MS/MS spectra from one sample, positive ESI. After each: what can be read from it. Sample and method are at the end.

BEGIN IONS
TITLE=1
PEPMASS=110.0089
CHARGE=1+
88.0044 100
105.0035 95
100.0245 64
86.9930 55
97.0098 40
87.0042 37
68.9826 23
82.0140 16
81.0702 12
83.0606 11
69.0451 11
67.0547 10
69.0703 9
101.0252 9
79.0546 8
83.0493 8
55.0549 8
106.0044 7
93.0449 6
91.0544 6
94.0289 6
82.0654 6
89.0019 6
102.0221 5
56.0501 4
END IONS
Reads as magnesium adduct ion (MgC3H4NO2+). This scan alone may not settle the call. Eluted at 2.8 min.

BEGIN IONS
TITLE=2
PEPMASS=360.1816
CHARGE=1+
163.0756 100 C10H11O2+ loss of C10H15NO3
105.0337 35 C7H5O+
164.0788 13
155.1071 3
106.0371 3
137.0965 3
END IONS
[M+NH4]+ of C20H22O5; best candidate, uncertain: Di(propylene glycol) dibenzoate, CC(COCC(C)OC(=O)c1ccccc1)OC(=O)c1ccccc1. Class: Benzene and substituted derivatives. Eluted at 3.0 min.
Candidates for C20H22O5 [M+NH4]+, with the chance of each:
- Di(propylene glycol) dibenzoate, CC(COCC(C)OC(=O)c1ccccc1)OC(=O)c1ccccc1 (0.63)
- 2-(2-benzoyloxypropoxy)propyl benzoate, CC(COC(=O)c1ccccc1)OCC(C)OC(=O)c1ccccc1 (0.14)
- 2-(1-benzoyloxypropan-2-yloxy)propyl benzoate, CC(COC(=O)c1ccccc1)OC(C)COC(=O)c1ccccc1 (0.06)
- 3-(3-benzoyloxypropoxy)propyl benzoate, O=C(OCCCOCCCOC(=O)c1ccccc1)c1ccccc1 (0.04)
- none of these (0.13)

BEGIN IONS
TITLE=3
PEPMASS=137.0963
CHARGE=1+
137.0963 100 precursor
128.9511 72
91.0544 68 C7H7+ loss of C2H6O
119.0857 57 C9H11+ loss of H2O
95.0857 49 C7H11+ loss of C2H2O
93.0701 46 C7H9+ loss of C2H4O
81.0701 40 C6H9+ loss of C3H4O
67.0546 35 C5H7+ loss of C4H6O
109.1014 31 C8H13+ loss of CO
55.9350 27
113.9639 15
79.0545 12 C6H7+ loss of C3H6O
109.0650 10 C7H9O+ loss of C2H4
55.0184 8 C3H3O+ loss of C6H10
121.0651 7 C8H9O+ loss of CH4
95.0493 7 C6H7O+ loss of C3H6
99.1044 6
96.0444 6
69.9310 5
71.1054 4
END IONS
Likely formula C9H12O ([M+H]+, ion C9H13O+). Eluted at 2.8 min.

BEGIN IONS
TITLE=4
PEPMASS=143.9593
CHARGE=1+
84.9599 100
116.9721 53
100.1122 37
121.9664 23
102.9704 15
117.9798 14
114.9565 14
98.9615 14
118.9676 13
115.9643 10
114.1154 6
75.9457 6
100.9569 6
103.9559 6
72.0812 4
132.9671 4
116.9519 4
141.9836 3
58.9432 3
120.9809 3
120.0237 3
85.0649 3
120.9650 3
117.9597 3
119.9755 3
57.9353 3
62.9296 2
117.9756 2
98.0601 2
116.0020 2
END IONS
Reads as inorganic or metal-containing ion. Eluted at 3.1 min.

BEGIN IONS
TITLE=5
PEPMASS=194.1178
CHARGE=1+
194.1177 100 precursor
135.0442 46 C8H7O2+ loss of C3H9N
58.0657 17 C3H8N+ loss of C8H8O2
149.9618 6
135.1170 6 C10H15+ loss of CHNO2
89.0598 6
172.9778 6
131.9512 5
83.9300 4
126.9721 4
125.9643 4
130.0172 3
73.0287 3 C3H5O2+ loss of C8H11N
72.0812 3 C4H10N+ loss of C7H6O2
85.9455 3
59.0497 3 C3H7O+ loss of C8H9NO
136.0473 3
93.0700 2 C7H9+ loss of C4H7NO2
133.0859 2
119.9513 2
140.9514 2
149.0959 2 C10H13O+ loss of CH3NO
176.9722 2
177.0909 2
149.0597 2
131.0860 2
126.1279 2
154.9672 2
137.0967 2
113.9405 2
107.0855 2
86.0966 2
51.9405 1
103.9561 1
105.0699 1
54.9464 1
END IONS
Best ion formula, uncertain: C11H16NO2+. Eluted at 2.7 min.
Candidates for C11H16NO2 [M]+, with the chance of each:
- (3-carboxyphenyl)methyl-trimethylazanium, C[N+](C)(C)Cc1cccc(C(=O)O)c1 (0.36)
- (4-carboxyphenyl)methyl-trimethylazanium, C[N+](C)(C)Cc1ccc(C(=O)O)cc1 (0.05)
- none of these (0.59)

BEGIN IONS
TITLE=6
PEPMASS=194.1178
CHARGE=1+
194.1177 100 precursor
135.0442 53 C8H7O2+ loss of C3H9N
58.0657 20 C3H8N+ loss of C8H8O2
89.0598 8
131.9511 7
126.9720 5
172.9774 4
93.0700 4 C7H9+ loss of C4H7NO2
125.9643 4
107.0856 4 C8H11+ loss of C3H5NO2
149.9617 4
135.1167 4 C10H15+ loss of CHNO2
136.0477 3
154.9670 3
130.0170 3
83.9300 3
109.0649 3 C7H9O+ loss of C4H7NO
133.0863 3
137.0965 3 C9H13O+ loss of C2H3NO
86.0965 3 C5H12N+ loss of C6H4O2
177.0912 2 C11H13O2+ loss of NH3
137.0599 2 C8H9O2+ loss of C3H7N
149.0595 2 C9H9O2+ loss of C2H7N
131.0856 2 C10H11+ loss of CH5NO2
85.9457 2
141.9708 2
176.9722 2
167.8666 2
119.0854 2
119.9511 2
108.1042 2
130.0372 2
71.0076 2
73.0288 2
63.0120 2
END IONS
Best ion formula, uncertain: C11H16NO2+. Eluted at 2.5 min.
Candidates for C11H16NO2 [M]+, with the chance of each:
- (3-carboxyphenyl)methyl-trimethylazanium, C[N+](C)(C)Cc1cccc(C(=O)O)c1 (0.36)
- (4-carboxyphenyl)methyl-trimethylazanium, C[N+](C)(C)Cc1ccc(C(=O)O)cc1 (0.05)
- none of these (0.59)

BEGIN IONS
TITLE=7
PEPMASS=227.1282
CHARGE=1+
123.0806 100 C8H11O+ loss of C4H8O3
163.9404 84
90.9768 76
227.1283 60 precursor
151.0756 53 C9H11O2+ loss of C3H8O2
81.0702 53 C6H9+ loss of C6H10O4
128.9511 47
113.0599 40 C6H9O2+ loss of C6H10O2
163.9651 39
133.1014 39 C10H13+ loss of C2H6O4
95.0857 37 C7H11+ loss of C5H8O4
119.9753 34
116.9519 34
145.9546 32
149.0597 30 C9H9O2+ loss of C3H10O2
69.0702 30 C5H9+ loss of C7H10O4
186.9564 29
117.9597 28
109.0650 28 C7H9O+ loss of C5H10O3
163.1120 26 C11H15O+ loss of CH2O2 + H2O
179.1071 25 C11H15O2+ loss of CH4O2
121.1013 23 C9H13+ loss of C3H6O4
105.9349 21
181.1226 20 C11H17O2+ loss of CH2O2
169.0863 19 C9H13O3+ loss of C3H6O
71.0496 18 C4H7O+ loss of C8H12O3
135.9457 18
151.1120 17 C10H15O+ loss of C2H4O3
95.0492 16 C6H7O+ loss of C6H12O3
209.1174 16 C12H17O3+ loss of H2O
146.9614 14
141.0548 14 C7H9O3+ loss of C5H10O
133.0650 14 C9H9O+ loss of C3H10O3
105.0337 14 C7H5O+ loss of C5H14O3
105.0701 14 C8H9+ loss of C4H10O4
149.0963 13 C10H13O+ loss of C2H6O3
END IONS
Likely formula C12H18O4 ([M+H]+, ion C12H19O4+). Eluted at 3.1 min.

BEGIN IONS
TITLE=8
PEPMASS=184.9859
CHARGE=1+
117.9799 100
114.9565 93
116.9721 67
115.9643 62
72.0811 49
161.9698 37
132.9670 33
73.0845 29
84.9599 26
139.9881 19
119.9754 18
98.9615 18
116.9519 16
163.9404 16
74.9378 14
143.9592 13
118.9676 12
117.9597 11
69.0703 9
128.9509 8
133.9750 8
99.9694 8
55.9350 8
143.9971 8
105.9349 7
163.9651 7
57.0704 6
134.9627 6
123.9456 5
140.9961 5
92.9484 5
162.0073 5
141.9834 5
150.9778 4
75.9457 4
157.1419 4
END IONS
Reads as inorganic or metal-containing ion. Eluted at 3.0 min.

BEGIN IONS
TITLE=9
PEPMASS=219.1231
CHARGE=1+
115.0391 100 C5H7O3+ loss of C5H12O2
87.0442 93 C4H7O2+ loss of C6H12O3
87.0806 34 C5H11O+ loss of C5H8O4
69.0703 33 C5H9+ loss of C5H10O5
105.0912 28 C5H13O2+ loss of C5H6O3
133.0497 7 C5H9O4+ loss of C5H10O
116.0424 6
88.0476 4
201.1123 4
END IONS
[M+H]+ of C10H18O5; best candidate, uncertain: neopentyl glycol glutarate, CC(C)(CO)COC(=O)CCCC(=O)O. Class: Hydroxy acids and derivatives. Eluted at 2.6 min.
Candidates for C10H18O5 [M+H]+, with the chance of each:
- neopentyl glycol glutarate, CC(C)(CO)COC(=O)CCCC(=O)O (0.64)
- 5-(5-hydroxypentoxy)-5-oxopentanoic acid, O=C(O)CCCC(=O)OCCCCCO (0.04)
- none of these (0.32)

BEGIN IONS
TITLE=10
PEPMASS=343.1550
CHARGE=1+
163.0756 100 C10H11O2+ loss of C10H12O3
105.0337 61 C7H5O+
164.0790 11
151.0758 5 C9H11O2+ loss of C11H12O3
106.0370 5
74.0967 3
267.1167 2
END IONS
[M+H]+ of C20H22O5; best candidate, uncertain: Di(propylene glycol) dibenzoate, CC(COCC(C)OC(=O)c1ccccc1)OC(=O)c1ccccc1. Class: Benzene and substituted derivatives. Eluted at 2.8 min.
Candidates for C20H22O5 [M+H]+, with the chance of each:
- Di(propylene glycol) dibenzoate, CC(COCC(C)OC(=O)c1ccccc1)OC(=O)c1ccccc1 (0.61)
- 2-(2-benzoyloxypropoxy)propyl benzoate, CC(COC(=O)c1ccccc1)OCC(C)OC(=O)c1ccccc1 (0.11)
- 3-(3-benzoyloxypropoxy)propyl benzoate, O=C(OCCCOCCCOC(=O)c1ccccc1)c1ccccc1 (0.10)
- 2-(1-benzoyloxypropan-2-yloxy)propyl benzoate, CC(COC(=O)c1ccccc1)OC(C)COC(=O)c1ccccc1 (0.09)
- none of these (0.09)

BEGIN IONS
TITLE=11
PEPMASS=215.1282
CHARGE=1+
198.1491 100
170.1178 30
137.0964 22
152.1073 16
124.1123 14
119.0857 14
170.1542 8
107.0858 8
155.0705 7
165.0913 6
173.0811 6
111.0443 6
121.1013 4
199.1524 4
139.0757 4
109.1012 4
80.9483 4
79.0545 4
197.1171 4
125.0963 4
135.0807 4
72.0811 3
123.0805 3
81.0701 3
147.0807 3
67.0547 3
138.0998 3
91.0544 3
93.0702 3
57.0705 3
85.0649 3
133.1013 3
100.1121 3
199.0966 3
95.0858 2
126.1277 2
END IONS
The ion is C11H19O4+. This scan alone may not settle the call. Much of the strong signal is not assigned to this ion. Eluted at 2.8 min.

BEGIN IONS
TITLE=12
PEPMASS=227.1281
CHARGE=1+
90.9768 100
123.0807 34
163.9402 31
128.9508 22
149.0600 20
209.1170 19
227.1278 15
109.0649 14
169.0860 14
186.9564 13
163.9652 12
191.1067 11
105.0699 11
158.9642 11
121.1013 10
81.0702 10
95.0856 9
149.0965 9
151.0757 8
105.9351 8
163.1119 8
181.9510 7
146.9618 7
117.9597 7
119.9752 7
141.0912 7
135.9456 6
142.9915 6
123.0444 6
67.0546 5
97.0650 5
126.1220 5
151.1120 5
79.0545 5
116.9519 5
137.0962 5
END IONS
Likely formula C12H18O4 ([M+H]+, ion C12H19O4+). Much of the strong signal is not assigned to this ion. Eluted at 2.8 min.

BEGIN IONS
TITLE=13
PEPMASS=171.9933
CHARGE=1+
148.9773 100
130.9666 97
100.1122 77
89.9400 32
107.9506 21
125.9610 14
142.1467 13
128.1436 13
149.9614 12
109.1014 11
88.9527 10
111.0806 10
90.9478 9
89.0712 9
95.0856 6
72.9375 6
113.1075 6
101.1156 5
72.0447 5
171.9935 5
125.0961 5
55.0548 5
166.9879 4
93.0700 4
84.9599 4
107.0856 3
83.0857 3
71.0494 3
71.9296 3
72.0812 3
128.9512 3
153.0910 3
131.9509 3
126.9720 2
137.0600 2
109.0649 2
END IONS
Reads as iron adduct ion (FeC4H8N2O2+). Eluted at 3.1 min.

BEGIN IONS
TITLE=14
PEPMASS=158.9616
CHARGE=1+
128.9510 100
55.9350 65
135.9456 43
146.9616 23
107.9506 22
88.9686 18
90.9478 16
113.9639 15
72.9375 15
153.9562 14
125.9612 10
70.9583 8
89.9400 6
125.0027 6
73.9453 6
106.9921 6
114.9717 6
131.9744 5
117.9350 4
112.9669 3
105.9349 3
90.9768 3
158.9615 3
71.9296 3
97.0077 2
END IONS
Reads as inorganic or metal-containing ion. Eluted at 3.0 min.

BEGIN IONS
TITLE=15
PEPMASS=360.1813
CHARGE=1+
163.0756 100 C10H11O2+ loss of C10H15NO3
105.0337 40 C7H5O+
164.0790 11
273.1238 4
106.0367 2
END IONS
[M+NH4]+ of C20H22O5; best candidate, uncertain: Di(propylene glycol) dibenzoate, CC(COCC(C)OC(=O)c1ccccc1)OC(=O)c1ccccc1. Class: Benzene and substituted derivatives. Eluted at 2.6 min.
Candidates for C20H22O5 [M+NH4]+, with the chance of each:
- Di(propylene glycol) dibenzoate, CC(COCC(C)OC(=O)c1ccccc1)OC(=O)c1ccccc1 (0.63)
- 2-(2-benzoyloxypropoxy)propyl benzoate, CC(COC(=O)c1ccccc1)OCC(C)OC(=O)c1ccccc1 (0.14)
- 2-(1-benzoyloxypropan-2-yloxy)propyl benzoate, CC(COC(=O)c1ccccc1)OC(C)COC(=O)c1ccccc1 (0.06)
- 3-(3-benzoyloxypropoxy)propyl benzoate, O=C(OCCCOCCCOC(=O)c1ccccc1)c1ccccc1 (0.04)
- none of these (0.13)

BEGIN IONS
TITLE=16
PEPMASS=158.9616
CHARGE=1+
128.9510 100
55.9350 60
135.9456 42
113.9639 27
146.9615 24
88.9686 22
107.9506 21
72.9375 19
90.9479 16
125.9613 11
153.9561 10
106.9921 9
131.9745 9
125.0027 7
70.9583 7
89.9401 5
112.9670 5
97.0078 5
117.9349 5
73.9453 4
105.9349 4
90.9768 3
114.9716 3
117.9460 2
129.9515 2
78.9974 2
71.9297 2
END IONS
Reads as inorganic or metal-containing ion. Eluted at 2.6 min.

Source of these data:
Species: Mus musculus
Instrument: Q Exactive
Run details: method: C18 positive mode DDA Q Exactive; material: serum
Project: Maternal Infant Mouse Antibiotics
